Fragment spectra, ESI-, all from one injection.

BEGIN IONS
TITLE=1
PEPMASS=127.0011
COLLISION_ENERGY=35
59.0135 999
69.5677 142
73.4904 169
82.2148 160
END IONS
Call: C3H4NaO4-; most likely C3H6O4 as [M+Na-2H]-. No structure assigned. This ion alone may not settle the call. Retention 741 s.
Peak formulas, by exact mass: 59.0135 C2H3O2- loss of CHNaO2

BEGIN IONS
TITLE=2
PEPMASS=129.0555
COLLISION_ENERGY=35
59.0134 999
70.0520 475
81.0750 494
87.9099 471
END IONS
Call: The ion is C6H9O3-. This scan alone may not settle the call. Much of the strong signal is not assigned to this ion. Retention 741 s.

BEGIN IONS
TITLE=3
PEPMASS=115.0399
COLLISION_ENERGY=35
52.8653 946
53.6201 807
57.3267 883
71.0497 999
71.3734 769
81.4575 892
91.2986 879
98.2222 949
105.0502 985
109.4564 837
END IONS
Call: The ion is C5H7O3-. This scan alone may not settle the call. Much of the strong signal is not assigned to this ion. The spectrum may be mixed. Retention 741 s.

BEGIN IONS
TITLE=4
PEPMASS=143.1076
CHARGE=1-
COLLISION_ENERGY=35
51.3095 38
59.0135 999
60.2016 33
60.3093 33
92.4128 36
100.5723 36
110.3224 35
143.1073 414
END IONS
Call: C8H15O2-; most likely C8H16O2 as [M-H]-. No structure assigned. This scan alone may not settle the call. Retention 742 s.
Possible structures for C8H16O2 [M-H]- (probability): 0.22 Hexyl acetate, CCCCCCOC(C)=O; 0.78 none of these
Peak formulas, by exact mass: 59.0135 C2H3O2- loss of C6H12; 143.1073 C8H15O2- precursor

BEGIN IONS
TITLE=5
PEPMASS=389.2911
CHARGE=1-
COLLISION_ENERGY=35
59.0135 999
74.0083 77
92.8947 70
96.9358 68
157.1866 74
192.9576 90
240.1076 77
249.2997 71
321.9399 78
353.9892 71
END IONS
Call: Tentative composition C21H41O6-. Retention 743 s.
Peak formulas, by exact mass: 59.0135 C2H3O2-

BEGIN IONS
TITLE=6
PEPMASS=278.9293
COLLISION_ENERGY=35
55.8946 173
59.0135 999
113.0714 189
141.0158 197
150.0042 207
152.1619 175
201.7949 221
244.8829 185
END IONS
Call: Probably not a sample metabolite as such: salt cluster ion, C4H6O8ClNaK-. This scan alone may not settle the call. Retention 744 s.

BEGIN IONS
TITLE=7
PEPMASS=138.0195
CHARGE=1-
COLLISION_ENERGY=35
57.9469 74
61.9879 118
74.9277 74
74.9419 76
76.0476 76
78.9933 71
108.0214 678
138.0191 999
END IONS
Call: Tentative composition C6H4NO3-. Retention 744 s.

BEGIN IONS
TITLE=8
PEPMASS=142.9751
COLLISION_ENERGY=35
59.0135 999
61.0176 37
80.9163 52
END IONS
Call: Tentative composition C2H4ClO5-. This ion alone may not settle the call. The spectrum may be mixed. Retention 744 s.

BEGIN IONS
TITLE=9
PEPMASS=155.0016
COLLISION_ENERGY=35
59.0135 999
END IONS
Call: Tentative composition C3H7O5S-. The call may need more than this one scan. Retention 745 s.
Possible structures for C3H8O5S [M-H]- (probability): 0.45 LLQ, O=S(=O)(O)CC(O)CO; 0.03 2,2-dihydroxypropane-1-sulfonic acid, CC(O)(O)CS(=O)(=O)O; 0.52 none of these
Peak formulas, by exact mass: 59.0135 C2H3O2- loss of CH4O3S

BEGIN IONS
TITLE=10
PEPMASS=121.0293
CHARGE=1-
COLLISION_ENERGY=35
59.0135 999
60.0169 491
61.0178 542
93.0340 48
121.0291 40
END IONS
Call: C7H5O2-; most likely C7H6O2 as [M-H]-. No structure assigned. Much of the strong signal is not assigned to this ion. Retention 745 s.

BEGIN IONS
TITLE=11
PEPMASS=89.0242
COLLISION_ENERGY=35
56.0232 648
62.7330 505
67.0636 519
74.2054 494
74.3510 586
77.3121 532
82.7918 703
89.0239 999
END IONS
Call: Tentative composition C3H5O3-. Possibly formed in the source. Much of the strong signal is not assigned to this ion. Retention 745 s.

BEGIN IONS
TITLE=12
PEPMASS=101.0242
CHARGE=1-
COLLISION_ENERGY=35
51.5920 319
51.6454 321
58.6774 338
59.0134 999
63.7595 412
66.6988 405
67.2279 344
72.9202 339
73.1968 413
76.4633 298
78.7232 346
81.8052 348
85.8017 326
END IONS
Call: Tentative composition C4H5O3-. Much of the strong signal is not assigned to this ion. Retention 745 s.

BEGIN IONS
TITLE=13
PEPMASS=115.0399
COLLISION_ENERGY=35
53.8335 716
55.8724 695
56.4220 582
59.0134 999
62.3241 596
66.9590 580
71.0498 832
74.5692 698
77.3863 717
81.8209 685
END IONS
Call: Tentative composition C5H7O3-. Much of the strong signal is not assigned to this ion. The spectrum may be mixed. Retention 746 s.

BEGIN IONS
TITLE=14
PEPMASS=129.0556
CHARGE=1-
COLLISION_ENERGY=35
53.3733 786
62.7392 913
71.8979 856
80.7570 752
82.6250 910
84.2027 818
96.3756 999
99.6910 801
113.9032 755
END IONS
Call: Tentative composition C6H9O3-. This scan alone may not settle the call. Much of the strong signal is not assigned to this ion. Retention 746 s.

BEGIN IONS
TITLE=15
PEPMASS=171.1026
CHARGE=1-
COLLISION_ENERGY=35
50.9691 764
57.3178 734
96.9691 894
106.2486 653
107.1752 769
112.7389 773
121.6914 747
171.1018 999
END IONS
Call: The ion is C9H15O3-. This scan alone may not settle the call. Much of the strong signal is not assigned to this ion. Retention 747 s.

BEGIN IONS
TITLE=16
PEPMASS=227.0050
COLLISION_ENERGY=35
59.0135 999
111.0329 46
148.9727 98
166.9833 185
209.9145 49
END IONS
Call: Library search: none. Ranked ion formulas (unconfirmed): C6H11O5S2- 0.20. Precursor loses C2H4O2 to 166.9833. Retention 748 s.

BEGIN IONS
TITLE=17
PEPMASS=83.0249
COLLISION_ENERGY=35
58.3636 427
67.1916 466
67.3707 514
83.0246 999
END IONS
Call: Tentative composition C3H3N2O-. This scan alone may not settle the call. Much of the strong signal is not assigned to this ion. Retention 748 s.

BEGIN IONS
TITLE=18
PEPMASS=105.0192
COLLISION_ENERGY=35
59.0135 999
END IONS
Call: Tentative composition C3H5O4-. Retention 749 s.
Peak formulas, by exact mass: 59.0135 C2H3O2- loss of CH2O2

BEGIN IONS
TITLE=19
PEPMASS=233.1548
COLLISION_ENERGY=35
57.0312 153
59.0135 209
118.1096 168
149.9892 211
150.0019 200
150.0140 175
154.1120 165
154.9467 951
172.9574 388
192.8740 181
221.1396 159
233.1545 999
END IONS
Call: Tentative composition C15H21O2-. This scan alone may not settle the call. Much of the strong signal is not assigned to this ion. Retention 749 s.

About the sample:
Species: Vibrio cholerae
Instrument: Thermo Fusion Orbitrap
Material: bacterial cells
Method: hilic neg
Strain: N16961 background
Sample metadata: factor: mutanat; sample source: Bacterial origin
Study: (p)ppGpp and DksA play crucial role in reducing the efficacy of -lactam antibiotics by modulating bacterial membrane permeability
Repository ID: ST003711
